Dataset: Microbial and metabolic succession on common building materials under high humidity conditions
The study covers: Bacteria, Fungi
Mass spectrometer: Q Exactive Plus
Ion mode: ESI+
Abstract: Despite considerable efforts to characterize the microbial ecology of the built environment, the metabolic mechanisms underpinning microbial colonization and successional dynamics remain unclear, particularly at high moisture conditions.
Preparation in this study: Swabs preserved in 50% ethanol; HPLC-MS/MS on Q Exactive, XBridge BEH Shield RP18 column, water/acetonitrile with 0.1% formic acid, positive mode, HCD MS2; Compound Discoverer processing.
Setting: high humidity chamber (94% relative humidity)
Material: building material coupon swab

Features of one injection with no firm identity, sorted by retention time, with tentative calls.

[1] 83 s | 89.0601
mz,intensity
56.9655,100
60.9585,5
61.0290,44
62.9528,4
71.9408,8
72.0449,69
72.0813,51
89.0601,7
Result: Neutral losses: C2H4 to 61.0290. Fragments with one fitting formula: 61.0290 C2H5O2+.

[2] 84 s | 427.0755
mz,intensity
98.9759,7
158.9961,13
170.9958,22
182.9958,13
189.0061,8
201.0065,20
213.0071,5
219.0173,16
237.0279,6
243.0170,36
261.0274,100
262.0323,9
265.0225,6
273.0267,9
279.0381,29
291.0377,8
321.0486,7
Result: Likely metal adduct ion. Estimated probability 0.58.

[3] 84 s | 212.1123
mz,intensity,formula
69.0342,8,C4H5O+
71.0496,6,C4H7O+
73.0289,9,C3H5O2+
81.0339,100,C5H5O+
85.0288,18,C4H5O2+
97.0285,8,C5H5O2+
98.9756,11,
99.0443,8,C5H7O2+
105.0337,5,C7H5O+
109.0284,65,C6H5O2+
110.0125,5,
110.9754,7,
119.0177,10,
127.0387,18,C6H7O3+
128.9858,6,
131.0178,5,
140.0228,6,
143.0187,7,
146.0228,10,
149.0598,5,
152.0230,6,
158.9960,13,
161.0281,6,
170.9960,18,
182.9967,4,
191.0383,4,
195.0866,5,C7H15O6+
201.0069,4,
Result: [M+NH4]+ of C7H14O6; probably Quebrachitol, COC1C(O)C(O)C(O)C(O)C1O or a near isomer. Estimated probability 0.76.
Possible structures for C7H14O6 [M+NH4]+ (probability): Quebrachitol, COC1C(O)C(O)C(O)C(O)C1O: 0.42; something else: 0.58

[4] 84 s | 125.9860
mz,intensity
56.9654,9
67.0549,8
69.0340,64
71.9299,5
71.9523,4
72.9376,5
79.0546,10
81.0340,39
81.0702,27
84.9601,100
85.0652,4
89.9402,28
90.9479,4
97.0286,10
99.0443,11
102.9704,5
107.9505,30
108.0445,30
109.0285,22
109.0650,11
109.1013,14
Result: No annotation.

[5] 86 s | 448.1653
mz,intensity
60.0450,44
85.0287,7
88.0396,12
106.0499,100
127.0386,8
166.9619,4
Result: Fragments with one fitting formula: 106.0499 C3H8NO3+, 88.0396 C3H6NO2+, 85.0287 C4H5O2+, 60.0450 C2H6NO+. Tentative formulas, best first: C16H34NO9S2+ (95% of fragment height).

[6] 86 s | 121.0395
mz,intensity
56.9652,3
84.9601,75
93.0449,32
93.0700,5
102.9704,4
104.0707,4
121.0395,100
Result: Ion formula probably C6H5N2O+.

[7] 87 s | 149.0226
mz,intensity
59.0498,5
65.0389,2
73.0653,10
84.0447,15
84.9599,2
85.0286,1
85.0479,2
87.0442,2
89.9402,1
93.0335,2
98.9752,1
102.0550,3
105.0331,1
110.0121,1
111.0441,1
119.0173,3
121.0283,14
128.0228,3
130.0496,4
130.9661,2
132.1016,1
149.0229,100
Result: Ion formula probably C8H5O3+. May be an in-source fragment.

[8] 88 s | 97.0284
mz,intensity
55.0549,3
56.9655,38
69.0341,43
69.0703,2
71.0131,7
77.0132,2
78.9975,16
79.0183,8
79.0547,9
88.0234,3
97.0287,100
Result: Ion formula probably C5H5O2+.

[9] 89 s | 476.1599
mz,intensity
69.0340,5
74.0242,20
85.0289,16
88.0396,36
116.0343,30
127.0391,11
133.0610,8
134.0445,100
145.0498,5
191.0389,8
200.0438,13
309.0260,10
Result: Fragments with one fitting formula: 127.0391 C6H7O3+, 116.0343 C4H6NO3+, 88.0396 C3H6NO2+, 85.0289 C4H5O2+, 74.0242 C2H4NO2+, 69.0340 C4H5O+.

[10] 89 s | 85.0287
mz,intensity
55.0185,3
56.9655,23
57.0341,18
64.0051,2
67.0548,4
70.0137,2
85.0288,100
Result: Neutral losses: CO to 57.0341, CH2O to 55.0185. Fragments with one fitting formula: 57.0341 C3H5O+, 55.0185 C3H3O+.

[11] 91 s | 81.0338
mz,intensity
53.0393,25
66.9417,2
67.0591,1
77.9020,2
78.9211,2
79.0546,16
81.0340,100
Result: Neutral losses: CO to 53.0393. Fragments with one fitting formula: 53.0393 C4H5+.

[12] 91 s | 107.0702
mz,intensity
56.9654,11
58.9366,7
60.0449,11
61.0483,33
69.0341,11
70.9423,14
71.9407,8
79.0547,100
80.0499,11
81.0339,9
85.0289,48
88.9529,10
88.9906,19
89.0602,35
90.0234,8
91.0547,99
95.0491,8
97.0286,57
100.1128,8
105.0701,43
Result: Ion formula probably C4H11O3+. Some main peaks are unassigned, so the spectrum may be mixed.

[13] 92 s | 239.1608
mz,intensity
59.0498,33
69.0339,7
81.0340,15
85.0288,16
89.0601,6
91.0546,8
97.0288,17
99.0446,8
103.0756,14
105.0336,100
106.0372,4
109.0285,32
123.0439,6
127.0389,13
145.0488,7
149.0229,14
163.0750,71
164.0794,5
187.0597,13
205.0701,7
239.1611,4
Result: Ion formula probably C12H24NaO3+. The call may need more than this one scan.

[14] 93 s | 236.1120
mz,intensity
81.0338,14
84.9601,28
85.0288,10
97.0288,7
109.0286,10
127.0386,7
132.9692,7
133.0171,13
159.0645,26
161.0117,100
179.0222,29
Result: The ion is C9H18NO6+. Some main peaks are unassigned, so the spectrum may be mixed.

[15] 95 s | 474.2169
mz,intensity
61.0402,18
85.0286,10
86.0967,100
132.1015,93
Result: Fragments with one fitting formula: 86.0967 C5H12N+, 85.0286 C4H5O2+. Possible markers: 86.0967 (leucine or isoleucine immonium).

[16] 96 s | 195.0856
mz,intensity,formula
69.0340,4,C4H5O+
71.0496,6,C4H7O+
81.0339,100,C5H5O+
85.0288,6,C4H5O2+
89.0600,6,C4H9O2+
90.9480,7,
109.0284,33,C6H5O2+
114.9843,5,
127.0389,8,C6H7O3+
130.9787,21,
132.9944,24,
137.0386,7,
148.9892,13,
151.0049,6,
158.9736,12,
176.9839,22,
Result: C7H15O6+; most likely C7H14O6 as [M+H]+. No structure assigned. Estimated probability 0.88.
Possible structures for C7H14O6 [M+H]+ (probability): Quebrachitol, COC1C(O)C(O)C(O)C(O)C1O: 0.22; Methyl beta-galactoside, COC1OC(CO)C(O)C(O)C1O: 0.06; 2-methoxyoxepane-3,4,5,6-tetrol, COC1OCC(O)C(O)C(O)C1O: 0.04; something else: 0.68

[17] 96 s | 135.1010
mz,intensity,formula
59.0498,7,C3H7O+
73.0653,100,C4H9O+
89.0600,20,C4H9O2+
91.0545,9,
95.0494,8,
96.0337,6,
105.0386,8,
107.0491,9,
117.0397,7,
119.0494,4,
Result: Likely 2-(2-Ethoxyethoxy)ethanol, CCOCCOCCO (C6H14O3, [M+H]+). Likely class: Organooxygen compounds. A better scan would help confirm this. Estimated probability 0.73.
Possible structures for C6H14O3 [M+H]+ (probability): 2-(2-Ethoxyethoxy)ethanol, CCOCCOCCO: 0.73; something else: 0.27

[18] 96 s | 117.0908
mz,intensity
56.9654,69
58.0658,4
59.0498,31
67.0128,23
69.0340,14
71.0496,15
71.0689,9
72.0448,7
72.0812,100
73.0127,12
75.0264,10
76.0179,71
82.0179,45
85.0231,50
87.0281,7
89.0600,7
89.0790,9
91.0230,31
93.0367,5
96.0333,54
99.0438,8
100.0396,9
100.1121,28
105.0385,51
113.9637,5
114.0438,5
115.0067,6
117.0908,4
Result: C6H13O2+; most likely C6H12O2 as [M+H]+. No structure assigned. Some main peaks are unassigned, so the spectrum may be mixed.

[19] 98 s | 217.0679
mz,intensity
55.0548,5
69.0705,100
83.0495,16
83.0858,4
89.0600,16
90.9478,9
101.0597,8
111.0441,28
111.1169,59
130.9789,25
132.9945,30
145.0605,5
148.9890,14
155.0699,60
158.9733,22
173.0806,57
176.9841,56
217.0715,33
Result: Ion formula probably C7H14NaO6+.
